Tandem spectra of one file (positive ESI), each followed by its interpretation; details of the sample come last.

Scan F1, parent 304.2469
- small peaks [<8%]: 75.0264, 83.0858, 112.1204, 137.0598, 153.0169, 183.1019, 199.1685, 287.2211
- mid-size peaks [8-33%]: 286.2175
- big peaks [>33%]: 69.0703 [C5H9+], 111.1168 [C8H15+ (C8H19NO4 lost)]
Result: [M+NH4]+ of C16H30O4, probably 2,2,4-Trimethyl-1,3-pentadienol diisobutyrate, CC(C)C(=O)OCC(C)(C)C(OC(=O)C(C)C)C(C)C. Likely class: Carboxylic acids and derivatives. (p = 0.88). tR 8.1 min.
Possible structures for C16H30O4 [M+NH4]+ (probability): 2,2,4-Trimethyl-1,3-pentadienol diisobutyrate, CC(C)C(=O)OCC(C)(C)C(OC(=O)C(C)C)C(C)C: 0.88 | other: 0.12

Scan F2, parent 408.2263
- small peaks [<8%]: 92.1059, 107.0490 [C7H7O+], 107.1388, 108.8686, 180.0773 [C8H10N3O2+], 181.0854 [C10H13O3+], 279.0608, 378.3781
- mid-size peaks [8-33%]: 131.0487 [C9H7O+], 167.0702 [C9H11O3+], 181.0489 [C7H7N3O3+•], 189.0913 [C12H13O2+], 208.0728, 268.1071 [C15H14N3O2+ (C9H16O lost)], 337.1734, 340.1645 [C19H22N3O3+ (C5H8 lost)]
- big peaks [>33%]: 336.1688 [C20H22N3O2+ (C4H8O lost)]
Result: Ion formula probably C24H30N3O3+. Another ion of the same compound would help confirm this. (p = 0.61). tR 8.2 min.

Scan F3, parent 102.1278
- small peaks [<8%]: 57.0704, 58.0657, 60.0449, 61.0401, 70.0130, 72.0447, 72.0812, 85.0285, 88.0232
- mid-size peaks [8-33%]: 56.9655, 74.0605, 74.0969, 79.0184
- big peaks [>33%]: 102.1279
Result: Ion formula probably C6H16N+. tR 8.2 min.

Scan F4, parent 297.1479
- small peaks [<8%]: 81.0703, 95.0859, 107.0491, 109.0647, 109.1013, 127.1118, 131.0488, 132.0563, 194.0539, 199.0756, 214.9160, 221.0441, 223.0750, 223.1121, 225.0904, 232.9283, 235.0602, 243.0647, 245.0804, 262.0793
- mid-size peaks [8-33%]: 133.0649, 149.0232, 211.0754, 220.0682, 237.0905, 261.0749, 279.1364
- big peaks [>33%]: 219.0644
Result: Ion C19H21O3+, likely [M+H]+ of C19H20O3; structure open. Much of the strong signal is not assigned to this ion. tR 8.2 min.

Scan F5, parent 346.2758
- small peaks [<8%]: 93.0702, 98.9847, 105.0698, 109.1017 [C8H13+], 119.0855 [C9H11+], 125.0958 [C8H13O+], 151.0385, 151.1113 [C10H15O+ (C9H25NOS lost)], 189.1272, 194.1632, 212.0786, 230.2115 [C13H28NO2+ (C6H12S lost)], 257.1880, 269.1161, 275.1076, 287.2222, 311.1285, 311.2224
- mid-size peaks [8-33%]: 107.0856 [C8H11+], 117.0730 [C6H13S+], 121.0647 [C8H9O+], 127.1115 [C8H15O+], 137.0594, 155.1065 [C9H15O2+ (C10H25NS lost)], 175.1480 [C13H19+ (C6H21NO2S lost)], 193.1582, 211.1684 [C13H23O2+ (C6H17NS lost)], 253.0859, 275.1996, 293.2110, 305.2313
- big peaks [>33%]: 75.0265 [C3H7S+], 93.0368 [C3H9OS+], 211.0745, 286.2184 [C16H32NOS+ (C3H8O lost)], 304.2291 [C16H34NO2S+ (C3H6 lost)]
Result: Ion formula probably C19H40NO2S+. This scan alone may not settle the call. (p = 0.67). tR 8.2 min.

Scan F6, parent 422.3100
- small peaks [<8%]: 69.0705, 83.0861 [C6H11+], 91.0547 [C7H7+], 95.0861 [C7H11+], 97.1017, 107.0857 [C8H11+], 111.0808 [C7H11O+], 125.0959, 133.1010 [C10H13+], 137.0597 [C8H9O2+], 151.1110 [C10H15O+], 153.0905, 161.1323 [C12H17+], 167.0707 [C9H11O3+], 179.1431, 209.0810 [C11H13O4+], 230.1476, 241.1961, 259.2040 [C18H27O+ (C3H17NO6 lost)], 270.1785
- mid-size peaks [8-33%]: 67.0548 [C5H7+], 81.0703 [C6H9+], 93.0703 [C7H9+], 109.1013 [C8H13+], 121.1012 [C9H13+], 135.1167 [C10H15+], 149.1320 [C11H17+], 159.1159 [C12H15+], 173.1173 [C9H17O3+], 177.1275 [C12H17O+], 195.1373 [C12H19O2+], 277.2153 [C18H29O2+ (C3H15NO5 lost)], 351.2487
- big peaks [>33%]: 155.1065 [C9H15O2+], 229.1428 [C12H21O4+ (C9H23NO3 lost)], 269.1743
Result: Tentatively the lipid MG 18:1;O3 (C21H40O7, [M+NH4]+). (p = 0.55). tR 8.2 min.

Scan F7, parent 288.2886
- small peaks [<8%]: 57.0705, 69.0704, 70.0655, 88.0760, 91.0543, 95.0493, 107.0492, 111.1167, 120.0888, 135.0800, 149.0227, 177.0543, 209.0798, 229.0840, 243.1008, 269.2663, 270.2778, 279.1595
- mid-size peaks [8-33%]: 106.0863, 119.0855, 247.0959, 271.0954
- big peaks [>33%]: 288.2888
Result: Composition C17H38NO2+; not identified further. tR 8.2 min.

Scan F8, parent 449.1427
- small peaks [<8%]: 171.0285 [C7H7O5+], 287.0565
- mid-size peaks [8-33%]: 153.0179 [C7H5O4+], 161.0594 [C10H9O2+], 288.0935
- big peaks [>33%]: 287.0904 [C16H15O5+ (C6H10O5 lost)]
Result: [M+H]+ of C22H24O10; probably Isosakuranin, COc1ccc(C2CC(=O)c3c(O)cc(OC4OC(CO)C(O)C(O)C4O)cc3O2)cc1 or a near isomer. Likely class: Flavonoids. (p = 0.90). tR 8.2 min.
Possible structures for C22H24O10 [M+H]+ (probability): Isosakuranin, COc1ccc(C2CC(=O)c3c(O)cc(OC4OC(CO)C(O)C(O)C4O)cc3O2)cc1: 0.10 | other: 0.90

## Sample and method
The study covers: Bacteria, Fungi
MS platform: Q Exactive Plus
Study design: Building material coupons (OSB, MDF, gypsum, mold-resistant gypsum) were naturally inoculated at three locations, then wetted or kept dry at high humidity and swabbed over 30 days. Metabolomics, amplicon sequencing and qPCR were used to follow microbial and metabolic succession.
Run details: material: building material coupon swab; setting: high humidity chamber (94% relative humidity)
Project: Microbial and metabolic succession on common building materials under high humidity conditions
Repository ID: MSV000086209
